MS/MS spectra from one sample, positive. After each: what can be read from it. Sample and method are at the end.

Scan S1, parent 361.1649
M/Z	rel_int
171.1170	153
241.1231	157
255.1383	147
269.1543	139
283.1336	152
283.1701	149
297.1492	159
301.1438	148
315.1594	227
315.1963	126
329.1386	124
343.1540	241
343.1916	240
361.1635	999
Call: Ion C20H25O6+, likely [M+H]+ of C20H24O6; structure open. Retention time: 8.4 min.
Peaks:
  m/z 361.1635 precursor
  m/z 343.1540 C20H23O5+ loss of H2O
  m/z 329.1386 C19H21O5+ loss of CH4O
  m/z 315.1594 C19H23O4+ loss of CH2O2
  m/z 301.1438 C18H21O4+ loss of C2H4O2
  m/z 297.1492 C19H21O3+ loss of CH2O2 + H2O
  m/z 283.1701 C19H23O2+ loss of CH2O4
  m/z 283.1336 C18H19O3+ loss of C2H6O3
  m/z 269.1543 C18H21O2+ loss of C2H4O4
  m/z 255.1383 C17H19O2+ loss of C3H6O4
  m/z 241.1231 C16H17O2+ loss of C4H8O4
  m/z 171.1170 C13H15+ loss of C7H10O6

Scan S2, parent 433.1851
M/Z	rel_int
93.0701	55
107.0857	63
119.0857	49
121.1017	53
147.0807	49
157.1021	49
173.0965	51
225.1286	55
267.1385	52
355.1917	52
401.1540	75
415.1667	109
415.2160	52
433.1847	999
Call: Ion formula probably C23H29O8+. This scan alone may not settle the call. Retention time: 7.9 min.
Peaks:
  m/z 433.1847 precursor
  m/z 355.1917 C22H27O4+ loss of CH2O4
  m/z 267.1385 C18H19O2+ loss of C5H10O6
  m/z 225.1286 C16H17O+
  m/z 173.0965 C12H13O+
  m/z 157.1021 C12H13+
  m/z 147.0807 C10H11O+
  m/z 121.1017 C9H13+
  m/z 119.0857 C9H11+
  m/z 107.0857 C8H11+
  m/z 93.0701 C7H9+

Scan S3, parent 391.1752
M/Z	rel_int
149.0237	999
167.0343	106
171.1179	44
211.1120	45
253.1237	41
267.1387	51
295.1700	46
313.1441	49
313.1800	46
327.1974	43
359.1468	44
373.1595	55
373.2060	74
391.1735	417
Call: Ion C21H27O7+, likely [M+H]+ of C21H26O7; structure open. Retention time: 8.4 min.
Peaks:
  m/z 391.1735 precursor
  m/z 313.1800 C20H25O3+ loss of CH2O4
  m/z 313.1441 C19H21O4+ loss of C2H6O3
  m/z 295.1700 C20H23O2+ loss of CH4O5
  m/z 267.1387 C18H19O2+ loss of C3H8O5
  m/z 253.1237 C17H17O2+ loss of C4H10O5
  m/z 211.1120 C15H15O+ loss of C6H12O6
  m/z 171.1179 C13H15+
  m/z 167.0343 C8H7O4+
  m/z 149.0237 C8H5O3+

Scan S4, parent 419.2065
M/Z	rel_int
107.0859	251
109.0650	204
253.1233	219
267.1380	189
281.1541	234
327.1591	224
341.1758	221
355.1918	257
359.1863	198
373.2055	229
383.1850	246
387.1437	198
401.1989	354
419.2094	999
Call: Ion formula C23H31O7+; adduct and structure open. Retention time: 7.7 min.
Peaks:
  m/z 419.2094 precursor
  m/z 383.1850 C23H27O5+ loss of 2 H2O
  m/z 359.1863 C21H27O5+ loss of C2H4O2
  m/z 355.1918 C22H27O4+ loss of CH2O2 + H2O
  m/z 341.1758 C21H25O4+ loss of C2H6O3
  m/z 327.1591 C20H23O4+ loss of C3H8O3
  m/z 281.1541 C19H21O2+ loss of C4H10O5
  m/z 267.1380 C18H19O2+ loss of C5H12O5
  m/z 253.1233 C17H17O2+ loss of C6H14O5
  m/z 109.0650 C7H9O+
  m/z 107.0859 C8H11+

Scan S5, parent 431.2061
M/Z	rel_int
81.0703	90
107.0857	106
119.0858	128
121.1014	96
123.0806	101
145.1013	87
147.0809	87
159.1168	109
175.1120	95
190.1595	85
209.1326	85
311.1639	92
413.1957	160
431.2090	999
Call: Ion formula probably C24H31O7+. Retention time: 8.3 min.
Peaks:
  m/z 431.2090 precursor
  m/z 413.1957 C24H29O6+ loss of H2O
  m/z 311.1639 C20H23O3+ loss of C4H8O4
  m/z 209.1326 C16H17+
  m/z 175.1120 C12H15O+
  m/z 159.1168 C12H15+
  m/z 147.0809 C10H11O+
  m/z 145.1013 C11H13+
  m/z 123.0806 C8H11O+
  m/z 121.1014 C9H13+
  m/z 119.0858 C9H11+
  m/z 107.0857 C8H11+
  m/z 81.0703 C6H9+

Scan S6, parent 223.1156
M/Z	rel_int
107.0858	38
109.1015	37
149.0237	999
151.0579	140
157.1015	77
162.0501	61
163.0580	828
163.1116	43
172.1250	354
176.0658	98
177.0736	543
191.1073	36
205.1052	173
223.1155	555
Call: Ion C13H19OS+, likely [M+H]+ of C13H18OS; structure open. This scan alone may not settle the call. Retention time: 8.0 min.
Peaks:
  m/z 223.1155 precursor
  m/z 205.1052 C13H17S+ loss of H2O
  m/z 177.0736 C11H13S+ loss of C2H6O
  m/z 172.1250 C13H16+•
  m/z 163.1116 C11H15O+ loss of C2H4S
  m/z 163.0580 C10H11S+ loss of C3H8O
  m/z 157.1015 C12H13+ loss of CH6OS
  m/z 151.0579 C9H11S+ loss of C4H8O

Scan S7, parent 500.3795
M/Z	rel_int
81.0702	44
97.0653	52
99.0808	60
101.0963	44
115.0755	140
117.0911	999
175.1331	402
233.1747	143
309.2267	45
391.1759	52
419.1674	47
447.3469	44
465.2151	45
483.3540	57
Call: [M+NH4]+ of C24H50O9, probably PPG (8), CC(O)COC(C)COC(C)COC(C)COC(C)COC(C)COC(C)COC(C)CO. Retention time: 7.8 min.
Candidates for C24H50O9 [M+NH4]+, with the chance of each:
  PPG (8), CC(O)COC(C)COC(C)COC(C)COC(C)COC(C)COC(C)COC(C)CO (0.73)
  OCCCOCCCOCCCOCCCOCCCOCCCOCCCOCCCO (0.05)
  CC(O)COC(C)COC(C)COC(C)COCC(C)OCC(C)OCC(C)OCC(C)O (0.04)
  other (0.18)
Peaks:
  m/z 483.3540 C24H51O9+ loss of NH3
  m/z 309.2267 C15H33O6+ loss of C9H21NO3
  m/z 233.1747 C12H25O4+
  m/z 175.1331 C9H19O3+
  m/z 117.0911 C6H13O2+
  m/z 115.0755 C6H11O2+
  m/z 101.0963 C6H13O+
  m/z 99.0808 C6H11O+
  m/z 97.0653 C6H9O+
  m/z 81.0702 C6H9+

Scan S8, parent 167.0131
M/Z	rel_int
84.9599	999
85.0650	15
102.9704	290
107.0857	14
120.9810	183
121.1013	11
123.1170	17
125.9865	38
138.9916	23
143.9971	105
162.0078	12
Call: Likely inorganic or metal-containing ion. Retention time: 8.0 min.

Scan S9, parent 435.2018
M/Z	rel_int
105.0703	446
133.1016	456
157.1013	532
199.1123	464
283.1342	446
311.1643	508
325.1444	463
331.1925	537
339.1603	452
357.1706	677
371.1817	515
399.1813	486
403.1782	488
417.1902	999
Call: Ion C23H31O8+, likely [M+H]+ of C23H30O8; structure open. Retention time: 7.9 min.
Peaks:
  m/z 417.1902 C23H29O7+ loss of H2O
  m/z 399.1813 C23H27O6+ loss of 2 H2O
  m/z 357.1706 C21H25O5+ loss of C2H6O3
  m/z 339.1603 C21H23O4+ loss of C2H8O4
  m/z 325.1444 C20H21O4+ loss of C3H10O4
  m/z 311.1643 C20H23O3+ loss of C3H8O5
  m/z 283.1342 C18H19O3+ loss of C5H12O5
  m/z 199.1123 C14H15O+
  m/z 157.1013 C12H13+
  m/z 133.1016 C10H13+
  m/z 105.0703 C8H9+

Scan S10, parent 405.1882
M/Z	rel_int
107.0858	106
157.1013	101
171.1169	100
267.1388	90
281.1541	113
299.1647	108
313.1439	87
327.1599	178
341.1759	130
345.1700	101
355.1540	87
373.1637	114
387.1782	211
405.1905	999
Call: Ion formula probably C20H30NaO7+. Retention time: 8.2 min.
Peaks:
  m/z 405.1905 precursor
  m/z 387.1782 C20H28NaO6+ loss of H2O
  m/z 373.1637 C19H26NaO6+ loss of CH4O
  m/z 345.1700 C20H25O5+ loss of H5NaO2
  m/z 327.1599 C20H23O4+ loss of H7NaO3
  m/z 313.1439 C19H21O4+ loss of CH9NaO3
  m/z 299.1647 C19H23O3+ loss of CH7NaO4
  m/z 281.1541 C19H21O2+ loss of CH9NaO5
  m/z 267.1388 C18H19O2+ loss of C2H11NaO5
  m/z 171.1169 C13H15+
  m/z 157.1013 C12H13+
  m/z 107.0858 C8H11+

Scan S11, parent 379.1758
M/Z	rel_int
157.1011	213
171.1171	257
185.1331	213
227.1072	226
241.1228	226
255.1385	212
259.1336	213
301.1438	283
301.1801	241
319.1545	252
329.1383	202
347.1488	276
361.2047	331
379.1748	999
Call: Ion C20H27O7+, likely [M+H]+ of C20H26O7; structure open. Retention time: 8.4 min.
Peaks:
  m/z 379.1748 precursor
  m/z 347.1488 C19H23O6+ loss of CH4O
  m/z 329.1383 C19H21O5+ loss of CH6O2
  m/z 319.1545 C18H23O5+ loss of C2H4O2
  m/z 301.1801 C19H25O3+ loss of CH2O4
  m/z 301.1438 C18H21O4+ loss of C2H6O3
  m/z 259.1336 C16H19O3+ loss of C4H8O4
  m/z 255.1385 C17H19O2+ loss of C3H8O5
  m/z 241.1228 C16H17O2+ loss of C4H10O5
  m/z 227.1072 C15H15O2+ loss of C5H12O5
  m/z 185.1331 C14H17+ loss of C6H10O7
  m/z 171.1171 C13H15+
  m/z 157.1011 C12H13+

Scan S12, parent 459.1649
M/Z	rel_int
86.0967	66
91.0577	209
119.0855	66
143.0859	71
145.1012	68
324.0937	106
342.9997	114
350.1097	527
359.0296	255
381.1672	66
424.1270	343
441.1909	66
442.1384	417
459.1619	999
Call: Mass differences fit NH3 to 442.1384, H2O + NH3 to 424.1270. By mass alone: 145.1012 C11H13+, 143.0859 C11H11+, 119.0855 C9H11+, 86.0967 C5H12N+. Tentative formulas, best first: C16H31N2O11S+ (77% of fragment height). Retention time: 7.6 min.

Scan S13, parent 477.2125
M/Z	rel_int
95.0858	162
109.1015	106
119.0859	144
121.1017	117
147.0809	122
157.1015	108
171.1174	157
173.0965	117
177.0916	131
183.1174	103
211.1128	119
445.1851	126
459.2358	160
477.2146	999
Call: Ion formula probably C25H33O9+. Retention time: 8.1 min.
Peaks:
  m/z 477.2146 precursor
  m/z 445.1851 C24H29O8+ loss of CH4O
  m/z 211.1128 C15H15O+
  m/z 183.1174 C14H15+
  m/z 177.0916 C11H13O2+
  m/z 173.0965 C12H13O+
  m/z 171.1174 C13H15+
  m/z 157.1015 C12H13+
  m/z 147.0809 C10H11O+
  m/z 121.1017 C9H13+
  m/z 119.0859 C9H11+
  m/z 109.1015 C8H13+
  m/z 95.0858 C7H11+

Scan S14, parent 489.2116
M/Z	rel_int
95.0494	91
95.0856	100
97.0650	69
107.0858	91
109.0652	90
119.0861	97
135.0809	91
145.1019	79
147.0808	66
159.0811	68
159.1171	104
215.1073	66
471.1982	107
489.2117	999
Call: Ion formula probably C26H33O9+. This ion alone may not settle the call. Retention time: 7.9 min.
Peaks:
  m/z 489.2117 precursor
  m/z 215.1073 C14H15O2+
  m/z 159.1171 C12H15+
  m/z 159.0811 C11H11O+
  m/z 147.0808 C10H11O+
  m/z 145.1019 C11H13+
  m/z 135.0809 C9H11O+
  m/z 119.0861 C9H11+
  m/z 109.0652 C7H9O+
  m/z 107.0858 C8H11+
  m/z 97.0650 C6H9O+
  m/z 95.0856 C7H11+
  m/z 95.0494 C6H7O+

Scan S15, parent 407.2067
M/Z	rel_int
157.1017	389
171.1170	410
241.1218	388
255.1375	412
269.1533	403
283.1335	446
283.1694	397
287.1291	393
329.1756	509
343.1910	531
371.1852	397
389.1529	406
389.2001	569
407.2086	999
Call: Ion C22H31O7+, likely [M+H]+ of C22H30O7; structure open. Likely class: Prenol lipids. Retention time: 7.8 min.
Peaks:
  m/z 407.2086 precursor
  m/z 371.1852 C22H27O5+ loss of 2 H2O
  m/z 343.1910 C21H27O4+ loss of CH2O2 + H2O
  m/z 329.1756 C20H25O4+ loss of C2H6O3
  m/z 287.1291 C17H19O4+ loss of C5H12O3
  m/z 283.1694 C19H23O2+ loss of C3H8O5
  m/z 269.1533 C18H21O2+ loss of C4H10O5
  m/z 255.1375 C17H19O2+ loss of C5H12O5
  m/z 241.1218 C16H17O2+ loss of C6H14O5
  m/z 171.1170 C13H15+
  m/z 157.1017 C12H13+

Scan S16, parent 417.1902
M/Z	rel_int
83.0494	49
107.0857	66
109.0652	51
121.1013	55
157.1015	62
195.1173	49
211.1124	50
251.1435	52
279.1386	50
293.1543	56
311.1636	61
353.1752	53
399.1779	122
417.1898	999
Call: Ion formula probably C23H29O7+. This scan alone may not settle the call. Retention time: 7.9 min.
Peaks:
  m/z 417.1898 precursor
  m/z 353.1752 C22H25O4+ loss of CH2O2 + H2O
  m/z 311.1636 C20H23O3+ loss of C3H6O4
  m/z 293.1543 C20H21O2+ loss of C3H8O5
  m/z 279.1386 C19H19O2+ loss of C4H10O5
  m/z 251.1435 C18H19O+ loss of C5H10O6
  m/z 211.1124 C15H15O+
  m/z 195.1173 C15H15+
  m/z 157.1015 C12H13+
  m/z 121.1013 C9H13+
  m/z 109.0652 C7H9O+
  m/z 107.0857 C8H11+
  m/z 83.0494 C5H7O+

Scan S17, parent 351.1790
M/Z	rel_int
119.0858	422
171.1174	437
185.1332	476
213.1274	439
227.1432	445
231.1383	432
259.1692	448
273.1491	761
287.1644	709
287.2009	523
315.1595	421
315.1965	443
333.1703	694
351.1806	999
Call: Ion C19H27O6+, likely [M+H]+ of C19H26O6; structure open. Retention time: 8.2 min.
Peaks:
  m/z 351.1806 precursor
  m/z 333.1703 C19H25O5+ loss of H2O
  m/z 315.1595 C19H23O4+ loss of 2 H2O
  m/z 287.1644 C18H23O3+ loss of CH2O2 + H2O
  m/z 273.1491 C17H21O3+ loss of C2H6O3
  m/z 259.1692 C17H23O2+ loss of C2H4O4
  m/z 231.1383 C15H19O2+ loss of C4H8O4
  m/z 227.1432 C16H19O+ loss of C3H8O5
  m/z 213.1274 C15H17O+ loss of C4H10O5
  m/z 185.1332 C14H17+ loss of C5H10O6
  m/z 171.1174 C13H15+ loss of C6H12O6
  m/z 119.0858 C9H11+

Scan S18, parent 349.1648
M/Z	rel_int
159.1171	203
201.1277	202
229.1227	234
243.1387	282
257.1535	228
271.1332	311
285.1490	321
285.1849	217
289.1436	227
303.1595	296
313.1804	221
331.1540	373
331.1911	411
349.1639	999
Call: Ion C19H25O6+, likely [M+H]+ of C19H24O6; structure open. Retention time: 7.8 min.
Peaks:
  m/z 349.1639 precursor
  m/z 331.1540 C19H23O5+ loss of H2O
  m/z 303.1595 C18H23O4+ loss of CH2O2
  m/z 289.1436 C17H21O4+ loss of C2H4O2
  m/z 285.1490 C18H21O3+ loss of CH2O2 + H2O
  m/z 271.1332 C17H19O3+ loss of C2H6O3
  m/z 257.1535 C17H21O2+ loss of C2H4O4
  m/z 243.1387 C16H19O2+ loss of C3H6O4
  m/z 229.1227 C15H17O2+ loss of C4H8O4
  m/z 201.1277 C14H17O+ loss of C5H8O5
  m/z 159.1171 C12H15+ loss of C7H10O6

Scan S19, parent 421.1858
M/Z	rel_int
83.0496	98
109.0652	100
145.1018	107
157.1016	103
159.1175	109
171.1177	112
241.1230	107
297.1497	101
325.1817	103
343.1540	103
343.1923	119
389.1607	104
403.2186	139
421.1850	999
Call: Ion C22H29O8+, likely [M+H]+ of C22H28O8; structure open. Retention time: 8.4 min.
Peaks:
  m/z 421.1850 precursor
  m/z 389.1607 C21H25O7+ loss of CH4O
  m/z 343.1540 C20H23O5+ loss of C2H6O3
  m/z 297.1497 C19H21O3+ loss of C3H8O5
  m/z 241.1230 C16H17O2+ loss of C6H12O6
  m/z 171.1177 C13H15+
  m/z 159.1175 C12H15+
  m/z 157.1016 C12H13+
  m/z 145.1018 C11H13+
  m/z 109.0652 C7H9O+
  m/z 83.0496 C5H7O+

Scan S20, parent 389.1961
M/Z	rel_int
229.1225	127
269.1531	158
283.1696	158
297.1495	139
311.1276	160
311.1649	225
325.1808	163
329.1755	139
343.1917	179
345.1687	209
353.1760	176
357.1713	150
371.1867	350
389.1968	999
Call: Ion C22H29O6+, likely [M+H]+ of C22H28O6; structure open. Retention time: 8.1 min.
Candidates, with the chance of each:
  Quassin, COC1=CC(C)C2CC3OC(=O)CC4C(C)=C(OC)C(=O)C(C2(C)C1=O)C34C as [M+H]+ (0.45)
  COC1=CC(C)C2CC3OC(=O)C=C4C(C)C5OCOC5C(C43C)C2(C)C1=O as [M+H]+ (0.07)
  COC1=CC(C)C2CC3OC(=O)CC4C(C)(O)C5OCOC5C(C2(C)C1=O)C34C as [M+H-H2O]+ (0.03)
  other (0.45)
Peaks:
  m/z 389.1968 precursor
  m/z 371.1867 C22H27O5+ loss of H2O
  m/z 357.1713 C21H25O5+ loss of CH4O
  m/z 353.1760 C22H25O4+ loss of 2 H2O
  m/z 343.1917 C21H27O4+ loss of CH2O2
  m/z 329.1755 C20H25O4+ loss of C2H4O2
  m/z 325.1808 C21H25O3+ loss of CH2O2 + H2O
  m/z 311.1649 C20H23O3+ loss of C2H6O3
  m/z 311.1276 C19H19O4+ loss of C3H10O2
  m/z 297.1495 C19H21O3+ loss of C3H8O3
  m/z 283.1696 C19H23O2+ loss of C3H6O4
  m/z 269.1531 C18H21O2+ loss of C4H8O4
  m/z 229.1225 C15H17O2+ loss of C7H12O4

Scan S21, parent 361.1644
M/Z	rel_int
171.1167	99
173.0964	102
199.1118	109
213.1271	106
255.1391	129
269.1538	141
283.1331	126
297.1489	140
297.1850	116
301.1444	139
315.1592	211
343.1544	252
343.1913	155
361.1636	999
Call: Ion C20H25O6+, likely [M+H]+ of C20H24O6; structure open. Retention time: 7.7 min.
Peaks:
  m/z 361.1636 precursor
  m/z 343.1544 C20H23O5+ loss of H2O
  m/z 315.1592 C19H23O4+ loss of CH2O2
  m/z 301.1444 C18H21O4+ loss of C2H4O2
  m/z 297.1489 C19H21O3+ loss of CH2O2 + H2O
  m/z 283.1331 C18H19O3+ loss of C2H6O3
  m/z 269.1538 C18H21O2+ loss of C2H4O4
  m/z 255.1391 C17H19O2+ loss of C3H6O4
  m/z 213.1271 C15H17O+ loss of C5H8O5
  m/z 199.1118 C14H15O+ loss of C6H10O5
  m/z 173.0964 C12H13O+ loss of C8H12O5
  m/z 171.1167 C13H15+ loss of C7H10O6

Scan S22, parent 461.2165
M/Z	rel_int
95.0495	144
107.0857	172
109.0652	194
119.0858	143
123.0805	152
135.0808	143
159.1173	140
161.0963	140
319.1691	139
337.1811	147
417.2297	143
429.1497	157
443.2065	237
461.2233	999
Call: Ion formula probably C25H33O8+. Retention time: 7.8 min.
Peaks:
  m/z 461.2233 precursor
  m/z 443.2065 C25H31O7+ loss of H2O
  m/z 337.1811 C22H25O3+ loss of C3H8O5
  m/z 319.1691 C22H23O2+ loss of C3H10O6
  m/z 161.0963 C11H13O+
  m/z 159.1173 C12H15+
  m/z 135.0808 C9H11O+
  m/z 123.0805 C8H11O+
  m/z 119.0858 C9H11+
  m/z 109.0652 C7H9O+
  m/z 107.0857 C8H11+
  m/z 95.0495 C6H7O+

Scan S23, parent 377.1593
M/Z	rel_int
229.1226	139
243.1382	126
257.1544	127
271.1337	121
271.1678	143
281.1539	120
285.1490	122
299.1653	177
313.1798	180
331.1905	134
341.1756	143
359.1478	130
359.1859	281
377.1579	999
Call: Ion formula C20H25O7+; adduct and structure open. Retention time: 7.8 min.
Peaks:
  m/z 377.1579 precursor
  m/z 299.1653 C19H23O3+ loss of CH2O4
  m/z 285.1490 C18H21O3+ loss of C2H4O4
  m/z 281.1539 C19H21O2+ loss of CH4O5
  m/z 271.1337 C17H19O3+ loss of C3H6O4
  m/z 257.1544 C17H21O2+ loss of C3H4O5
  m/z 243.1382 C16H19O2+ loss of C4H6O5
  m/z 229.1226 C15H17O2+ loss of C5H8O5

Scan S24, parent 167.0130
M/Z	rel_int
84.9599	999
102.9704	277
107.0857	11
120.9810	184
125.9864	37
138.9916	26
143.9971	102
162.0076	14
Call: Likely inorganic or metal-containing ion. Retention time: 8.4 min.

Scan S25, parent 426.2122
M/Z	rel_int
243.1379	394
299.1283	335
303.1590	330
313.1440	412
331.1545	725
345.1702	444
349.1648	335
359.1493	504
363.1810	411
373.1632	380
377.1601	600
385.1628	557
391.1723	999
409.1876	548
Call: Ion C21H32NO8+, likely [M+NH4]+ of C21H28O8; structure open. Retention time: 7.8 min.
Peaks:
  m/z 409.1876 C21H29O8+ loss of NH3
  m/z 377.1601 C20H25O7+ loss of CH7NO
  m/z 363.1810 C20H27O6+ loss of CH5NO2
  m/z 359.1493 C20H23O6+ loss of CH9NO2
  m/z 349.1648 C19H25O6+ loss of C2H7NO2
  m/z 345.1702 C20H25O5+ loss of CH7NO3
  m/z 331.1545 C19H23O5+ loss of C2H9NO3
  m/z 313.1440 C19H21O4+ loss of C2H11NO4
  m/z 303.1590 C18H23O4+ loss of C3H9NO4
  m/z 299.1283 C18H19O4+ loss of C3H13NO4
  m/z 243.1379 C16H19O2+ loss of C5H13NO6

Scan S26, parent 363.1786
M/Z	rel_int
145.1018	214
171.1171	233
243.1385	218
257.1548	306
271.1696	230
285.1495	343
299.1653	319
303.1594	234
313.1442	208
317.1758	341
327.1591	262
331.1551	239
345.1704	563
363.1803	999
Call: Ion formula probably C18H28NaO6+. This scan alone may not settle the call. Retention time: 8.2 min.
Peaks:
  m/z 363.1803 precursor
  m/z 303.1594 C18H23O4+ loss of H5NaO2
  m/z 285.1495 C18H21O3+ loss of H7NaO3
  m/z 271.1696 C18H23O2+ loss of H5NaO4
  m/z 257.1548 C17H21O2+ loss of CH7NaO4
  m/z 243.1385 C16H19O2+ loss of C2H9NaO4
  m/z 171.1171 C13H15+ loss of C5H13NaO6
  m/z 145.1018 C11H13+

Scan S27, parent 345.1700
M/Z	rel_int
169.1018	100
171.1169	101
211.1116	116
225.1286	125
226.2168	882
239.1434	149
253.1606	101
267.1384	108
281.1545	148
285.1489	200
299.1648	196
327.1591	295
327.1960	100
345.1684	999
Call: Ion formula C20H25O5+; adduct and structure open. Retention time: 8.4 min.
Peaks:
  m/z 345.1684 precursor
  m/z 327.1591 C20H23O4+ loss of H2O
  m/z 299.1648 C19H23O3+ loss of CH2O2
  m/z 285.1489 C18H21O3+ loss of C2H4O2
  m/z 281.1545 C19H21O2+ loss of CH2O2 + H2O
  m/z 267.1384 C18H19O2+ loss of C2H6O3
  m/z 239.1434 C17H19O+ loss of C3H6O4
  m/z 225.1286 C16H17O+ loss of C4H8O4
  m/z 211.1116 C15H15O+ loss of C5H10O4
  m/z 171.1169 C13H15+ loss of C7H10O5
  m/z 169.1018 C13H13+ loss of C7H12O5

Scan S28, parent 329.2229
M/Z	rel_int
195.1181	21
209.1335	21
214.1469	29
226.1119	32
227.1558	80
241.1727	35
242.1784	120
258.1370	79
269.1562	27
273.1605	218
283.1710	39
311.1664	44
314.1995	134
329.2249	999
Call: Mass differences fit C4H8 to 273.1605. Tentative formulas, best first: C20H29N2O2+ (50% of fragment height). Retention time: 8.2 min.

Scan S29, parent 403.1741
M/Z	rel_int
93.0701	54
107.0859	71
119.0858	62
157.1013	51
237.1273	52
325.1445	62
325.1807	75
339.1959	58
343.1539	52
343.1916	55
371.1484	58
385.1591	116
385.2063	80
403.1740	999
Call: Ion formula probably C22H27O7+. This scan alone may not settle the call. Retention time: 8.1 min.
Peaks:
  m/z 403.1740 precursor
  m/z 371.1484 C21H23O6+ loss of CH4O
  m/z 343.1539 C20H23O5+ loss of C2H4O2
  m/z 325.1807 C21H25O3+ loss of CH2O4
  m/z 325.1445 C20H21O4+ loss of C2H6O3
  m/z 237.1273 C17H17O+ loss of C5H10O6
  m/z 157.1013 C12H13+
  m/z 119.0858 C9H11+
  m/z 107.0859 C8H11+
  m/z 93.0701 C7H9+

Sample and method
Source given for the study: environmental samples
Acquired on: Q Exactive
Method: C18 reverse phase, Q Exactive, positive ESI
Extract: solid phase extraction (PPL), methanol
Material: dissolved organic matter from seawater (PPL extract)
Study: Lab ETNP 2017 and 2018
Repository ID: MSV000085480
